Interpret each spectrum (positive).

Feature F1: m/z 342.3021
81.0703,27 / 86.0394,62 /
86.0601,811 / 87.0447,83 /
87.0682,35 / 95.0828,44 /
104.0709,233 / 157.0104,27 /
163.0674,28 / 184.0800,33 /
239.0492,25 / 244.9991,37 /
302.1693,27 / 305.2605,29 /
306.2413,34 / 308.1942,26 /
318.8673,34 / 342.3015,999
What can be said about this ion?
Tentatively GABA-C16:0, CCCCCCCCCCCCCCCC(=O)NCCCC(=O)O or a related isomer (C20H39NO3, [M+H]+). A better scan would help confirm this. Retention 5.8 min.
Annotated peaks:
- 86.0601 C4H8NO+
- 87.0447 C4H7O2+
- 104.0709 C4H10NO2+
- 342.3015 C20H40NO3+ precursor
Structure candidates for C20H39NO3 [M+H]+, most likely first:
- 0.40 GABA-C16:0, CCCCCCCCCCCCCCCC(=O)NCCCC(=O)O
- 0.60 not listed

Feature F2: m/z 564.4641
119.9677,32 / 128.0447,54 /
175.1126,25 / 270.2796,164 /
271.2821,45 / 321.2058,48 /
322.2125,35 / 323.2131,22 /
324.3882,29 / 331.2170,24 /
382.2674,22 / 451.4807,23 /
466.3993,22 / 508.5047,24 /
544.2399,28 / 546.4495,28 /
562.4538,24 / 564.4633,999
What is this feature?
Best ion formula, uncertain: C34H62NO5+. Retention 5.8 min.

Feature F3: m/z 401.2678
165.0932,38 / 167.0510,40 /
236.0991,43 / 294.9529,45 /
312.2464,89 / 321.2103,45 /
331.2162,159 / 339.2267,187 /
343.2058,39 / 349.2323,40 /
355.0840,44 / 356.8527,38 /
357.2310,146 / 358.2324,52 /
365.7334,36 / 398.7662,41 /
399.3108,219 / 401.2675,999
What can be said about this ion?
Best ion formula, uncertain: C23H38NaO4+. Another ion of the same compound would help confirm this. Retention 5.8 min.

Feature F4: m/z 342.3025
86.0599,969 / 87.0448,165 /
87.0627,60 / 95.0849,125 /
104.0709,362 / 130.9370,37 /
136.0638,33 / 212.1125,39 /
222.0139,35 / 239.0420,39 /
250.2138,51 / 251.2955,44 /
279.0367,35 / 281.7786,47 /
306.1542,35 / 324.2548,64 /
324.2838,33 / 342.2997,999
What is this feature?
Tentatively GABA-C16:0, CCCCCCCCCCCCCCCC(=O)NCCCC(=O)O or a related isomer (C20H39NO3, [M+H]+). A better scan would help confirm this. Retention 5.8 min.
Annotated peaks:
- 86.0599 C4H8NO+
- 87.0448 C4H7O2+
- 95.0849 C7H11+
- 104.0709 C4H10NO2+
- 342.2997 C20H40NO3+ precursor
Structure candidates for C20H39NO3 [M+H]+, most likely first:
- 0.42 GABA-C16:0, CCCCCCCCCCCCCCCC(=O)NCCCC(=O)O
- 0.58 not listed

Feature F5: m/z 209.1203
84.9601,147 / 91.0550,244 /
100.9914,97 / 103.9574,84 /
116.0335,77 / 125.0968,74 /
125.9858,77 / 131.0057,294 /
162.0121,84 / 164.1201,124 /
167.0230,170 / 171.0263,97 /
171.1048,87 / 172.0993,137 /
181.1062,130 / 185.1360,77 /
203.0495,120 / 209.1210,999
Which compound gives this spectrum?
Unknown. Retention 5.8 min.

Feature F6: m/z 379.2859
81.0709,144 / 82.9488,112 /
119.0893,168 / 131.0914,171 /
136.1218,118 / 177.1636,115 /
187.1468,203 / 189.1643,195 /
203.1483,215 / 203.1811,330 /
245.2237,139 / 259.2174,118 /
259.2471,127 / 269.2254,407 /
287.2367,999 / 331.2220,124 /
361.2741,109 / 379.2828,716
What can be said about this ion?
A weak lead: MG 20:4, C23H38O4, [M+H]+. Retention 5.8 min.

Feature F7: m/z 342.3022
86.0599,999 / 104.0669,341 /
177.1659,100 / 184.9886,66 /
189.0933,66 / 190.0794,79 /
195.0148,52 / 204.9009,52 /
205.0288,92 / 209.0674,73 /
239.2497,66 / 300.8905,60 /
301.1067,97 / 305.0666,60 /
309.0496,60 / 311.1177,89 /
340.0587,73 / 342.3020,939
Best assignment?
Tentatively GABA-C16:0, CCCCCCCCCCCCCCCC(=O)NCCCC(=O)O or a related isomer (C20H39NO3, [M+H]+). A better scan would help confirm this. Retention 5.8 min.
Annotated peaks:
- 86.0599 C4H8NO+
- 342.3020 C20H40NO3+ precursor
Structure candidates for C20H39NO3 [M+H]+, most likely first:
- 0.46 GABA-C16:0, CCCCCCCCCCCCCCCC(=O)NCCCC(=O)O
- 0.54 not listed

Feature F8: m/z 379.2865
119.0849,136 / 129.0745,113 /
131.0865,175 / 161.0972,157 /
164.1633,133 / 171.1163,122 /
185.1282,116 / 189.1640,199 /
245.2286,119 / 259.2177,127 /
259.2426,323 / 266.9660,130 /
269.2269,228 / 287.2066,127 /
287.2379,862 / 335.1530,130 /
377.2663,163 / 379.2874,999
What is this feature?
The ion is C23H39O4+. A better scan would help confirm this. Retention 5.8 min.

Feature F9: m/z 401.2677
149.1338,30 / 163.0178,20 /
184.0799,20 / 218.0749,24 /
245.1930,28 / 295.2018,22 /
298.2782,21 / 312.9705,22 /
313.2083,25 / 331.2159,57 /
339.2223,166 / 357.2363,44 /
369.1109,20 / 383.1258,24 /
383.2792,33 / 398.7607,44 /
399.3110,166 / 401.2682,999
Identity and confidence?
Best ion formula, uncertain: C23H38NaO4+. Another ion of the same compound would help confirm this. Retention 5.9 min.

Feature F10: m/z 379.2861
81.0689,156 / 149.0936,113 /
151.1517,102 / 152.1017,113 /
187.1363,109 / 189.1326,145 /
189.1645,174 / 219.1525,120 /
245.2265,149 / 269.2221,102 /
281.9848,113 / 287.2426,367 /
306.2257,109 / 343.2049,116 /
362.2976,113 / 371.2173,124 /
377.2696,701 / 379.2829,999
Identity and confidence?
The ion is C23H39O4+. A better scan would help confirm this. Retention 5.9 min.

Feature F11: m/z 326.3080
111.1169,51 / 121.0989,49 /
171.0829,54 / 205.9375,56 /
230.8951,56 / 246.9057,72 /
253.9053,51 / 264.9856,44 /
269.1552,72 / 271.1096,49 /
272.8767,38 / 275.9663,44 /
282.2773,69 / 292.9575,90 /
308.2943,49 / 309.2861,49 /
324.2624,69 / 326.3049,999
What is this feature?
Best ion formula, uncertain: C20H40NO2+. A better scan would help confirm this. Retention 5.9 min.

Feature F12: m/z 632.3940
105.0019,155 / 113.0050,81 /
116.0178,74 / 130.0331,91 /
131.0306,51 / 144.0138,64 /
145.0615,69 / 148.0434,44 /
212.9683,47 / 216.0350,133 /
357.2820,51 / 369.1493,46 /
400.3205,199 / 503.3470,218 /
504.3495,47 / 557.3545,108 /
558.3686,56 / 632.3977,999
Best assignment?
Ion C31H58N3O8S+, likely [M+H]+ of C31H57N3O8S; structure open. A better scan would help confirm this. Retention 5.9 min.
Annotated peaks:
- 113.0050 C5H5OS+
- 130.0331 C5H8NOS+
- 144.0138 CH6NO7+
- 145.0615 C5H9N2O3+
- 148.0434 C5H10NO2S+
- 216.0350 C11H8N2OS+•
- 357.2820 C21H41O2S+
- 400.3205 C26H42NO2+
- 503.3470 C29H47N2O5+
- 557.3545 C30H53O7S+
- 558.3686 C29H54N2O6S+•
- 632.3977 C31H58N3O8S+ precursor
Structure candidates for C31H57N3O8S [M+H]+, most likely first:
- 0.18 CCCCCCCCCCCCCCCCCCOC(=O)CCSCC(NC(=O)CCC(N)C(=O)O)C(=O)NCC(=O)O (in silico)
- 0.82 not listed

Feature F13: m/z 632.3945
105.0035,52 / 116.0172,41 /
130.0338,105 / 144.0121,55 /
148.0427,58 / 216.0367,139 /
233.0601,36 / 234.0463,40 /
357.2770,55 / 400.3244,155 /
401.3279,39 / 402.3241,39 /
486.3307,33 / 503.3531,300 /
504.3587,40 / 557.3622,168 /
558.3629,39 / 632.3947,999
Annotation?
Ion C31H58N3O8S+, likely [M+H]+ of C31H57N3O8S; structure open. Retention 5.9 min.
Annotated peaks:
- 116.0172 C4H6NOS+
- 144.0121 C5H6NO2S+
- 148.0427 C5H10NO2S+
- 216.0367 C11H8N2OS+•
- 357.2770 C19H37N2O4+
- 400.3244 C23H46NO2S+
- 402.3241 C22H44NO5+
- 503.3531 C26H51N2O5S+
- 557.3622 C29H53N2O6S+
- 632.3947 C31H58N3O8S+ precursor
Structure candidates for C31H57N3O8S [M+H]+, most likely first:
- 0.22 CCCCCCCCCCCCCCCCCCOC(=O)CCSCC(NC(=O)CCC(N)C(=O)O)C(=O)NCC(=O)O (in silico)
- 0.78 not listed

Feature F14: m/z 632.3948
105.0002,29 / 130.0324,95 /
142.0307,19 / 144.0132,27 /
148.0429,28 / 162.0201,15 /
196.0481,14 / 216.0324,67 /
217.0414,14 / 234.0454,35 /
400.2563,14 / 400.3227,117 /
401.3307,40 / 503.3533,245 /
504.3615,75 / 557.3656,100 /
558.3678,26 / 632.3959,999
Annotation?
Ion C31H58N3O8S+, likely [M+H]+ of C31H57N3O8S; structure open. Retention 6.0 min.
Annotated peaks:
- 105.0002 C3H5O2S+
- 130.0324 C5H8NOS+
- 144.0132 CH6NO7+
- 148.0429 C5H10NO2S+
- 216.0324 C8H10NO4S+
- 503.3533 C26H51N2O5S+
- 504.3615 C29H50N3O2S+
- 557.3656 C29H53N2O6S+
- 632.3959 C31H58N3O8S+ precursor
Structure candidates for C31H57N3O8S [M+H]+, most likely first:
- 0.22 CCCCCCCCCCCCCCCCCCOC(=O)CCSCC(NC(=O)CCC(N)C(=O)O)C(=O)NCC(=O)O (in silico)
- 0.78 not listed

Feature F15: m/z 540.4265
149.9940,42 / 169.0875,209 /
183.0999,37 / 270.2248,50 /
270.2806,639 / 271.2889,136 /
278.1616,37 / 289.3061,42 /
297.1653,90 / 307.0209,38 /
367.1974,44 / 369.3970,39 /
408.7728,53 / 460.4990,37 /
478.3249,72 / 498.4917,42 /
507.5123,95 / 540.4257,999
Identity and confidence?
Best ion formula, uncertain: C31H58NO6+. Retention 6.0 min.
Annotated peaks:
- 270.2806 C17H36NO+
- 278.1616 C12H24NO6+
- 540.4257 C31H58NO6+ precursor

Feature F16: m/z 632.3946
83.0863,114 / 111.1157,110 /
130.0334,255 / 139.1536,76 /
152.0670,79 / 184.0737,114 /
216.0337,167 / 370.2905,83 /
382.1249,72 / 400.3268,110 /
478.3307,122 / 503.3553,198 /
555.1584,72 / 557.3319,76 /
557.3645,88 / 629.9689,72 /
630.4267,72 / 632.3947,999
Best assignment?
Losses from the precursor: C2H5NO2 to 557.3645. Small ions: 83.0863 C6H11+. Retention 6.0 min.

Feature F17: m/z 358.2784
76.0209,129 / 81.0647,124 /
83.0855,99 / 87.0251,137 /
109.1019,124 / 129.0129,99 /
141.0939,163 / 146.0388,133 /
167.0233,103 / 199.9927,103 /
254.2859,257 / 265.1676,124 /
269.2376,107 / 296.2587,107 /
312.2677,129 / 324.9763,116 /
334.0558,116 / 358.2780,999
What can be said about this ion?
Small ions: 109.1019 C8H13+, 83.0855 C6H11+. Retention 6.1 min.

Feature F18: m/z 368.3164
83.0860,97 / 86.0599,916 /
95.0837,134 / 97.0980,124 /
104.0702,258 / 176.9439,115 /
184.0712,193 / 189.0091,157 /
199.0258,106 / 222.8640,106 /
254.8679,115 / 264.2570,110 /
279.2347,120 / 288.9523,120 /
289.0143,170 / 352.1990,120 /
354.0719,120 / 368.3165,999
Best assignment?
A weak lead: FA 18:1 amide of gamma-aminobutyric acid, C22H41NO3, [M+H]+. Retention 6.1 min.

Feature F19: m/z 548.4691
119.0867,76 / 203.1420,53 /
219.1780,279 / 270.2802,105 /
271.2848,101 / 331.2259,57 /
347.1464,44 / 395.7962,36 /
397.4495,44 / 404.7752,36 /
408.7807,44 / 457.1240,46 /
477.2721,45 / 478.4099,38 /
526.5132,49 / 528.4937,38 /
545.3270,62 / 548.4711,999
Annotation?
Small ions: 119.0867 C9H11+. Retention 6.1 min.

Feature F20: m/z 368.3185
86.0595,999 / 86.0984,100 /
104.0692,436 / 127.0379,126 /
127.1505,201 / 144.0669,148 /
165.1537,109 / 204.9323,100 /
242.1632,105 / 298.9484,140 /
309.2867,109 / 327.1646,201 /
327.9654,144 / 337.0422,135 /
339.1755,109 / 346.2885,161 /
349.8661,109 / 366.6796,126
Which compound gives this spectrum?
Small ions: 86.0595 C4H8NO+. Retention 6.1 min.

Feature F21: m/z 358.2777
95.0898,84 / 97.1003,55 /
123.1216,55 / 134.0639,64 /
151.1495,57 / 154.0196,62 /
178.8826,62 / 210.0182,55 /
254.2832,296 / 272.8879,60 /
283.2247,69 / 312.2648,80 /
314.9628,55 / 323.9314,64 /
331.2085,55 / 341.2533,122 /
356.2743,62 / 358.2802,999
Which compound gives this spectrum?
Formula candidates: C20H40NO2S+ (22% of fragment height). Retention 6.2 min.

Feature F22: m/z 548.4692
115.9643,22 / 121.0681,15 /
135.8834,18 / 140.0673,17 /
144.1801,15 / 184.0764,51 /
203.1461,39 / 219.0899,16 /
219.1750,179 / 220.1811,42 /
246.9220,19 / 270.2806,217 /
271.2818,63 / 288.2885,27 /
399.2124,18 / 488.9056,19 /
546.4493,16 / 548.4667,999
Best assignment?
Formula candidates: C34H62NO4+ (38% of fragment height). Retention 6.2 min.

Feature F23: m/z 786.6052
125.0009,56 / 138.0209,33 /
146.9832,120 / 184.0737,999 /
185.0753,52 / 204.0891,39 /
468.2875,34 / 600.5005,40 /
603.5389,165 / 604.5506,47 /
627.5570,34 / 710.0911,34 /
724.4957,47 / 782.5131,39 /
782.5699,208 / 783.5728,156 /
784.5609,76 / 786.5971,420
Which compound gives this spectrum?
Best ion formula, uncertain: C44H85NO8P+. Likely class: Glycerophospholipids. Retention 6.3 min.
Annotated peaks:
- 125.0009 C2H6O4P+
- 184.0737 C5H15NO4P+
- 786.5971 C44H85NO8P+ precursor

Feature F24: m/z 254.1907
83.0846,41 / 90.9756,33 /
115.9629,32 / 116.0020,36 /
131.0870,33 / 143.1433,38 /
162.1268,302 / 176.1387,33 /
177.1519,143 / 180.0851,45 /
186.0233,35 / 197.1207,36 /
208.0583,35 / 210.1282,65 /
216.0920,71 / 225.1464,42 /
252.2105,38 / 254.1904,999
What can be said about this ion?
Best ion formula, uncertain: C18H24N+. A better scan would help confirm this. Retention 6.3 min.

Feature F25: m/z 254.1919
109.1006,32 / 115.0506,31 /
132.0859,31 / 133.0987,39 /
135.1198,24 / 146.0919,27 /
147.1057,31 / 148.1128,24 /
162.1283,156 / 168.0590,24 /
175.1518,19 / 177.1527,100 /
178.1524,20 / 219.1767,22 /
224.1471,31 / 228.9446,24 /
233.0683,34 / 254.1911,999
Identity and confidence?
Best ion formula, uncertain: C18H24N+. A better scan would help confirm this. Retention 6.3 min.

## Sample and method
Organism or sample type: Mus musculus
Mass spectrometer: maXis
Sample metadata: treatment: saline, no Streptococcus; material: brain
Data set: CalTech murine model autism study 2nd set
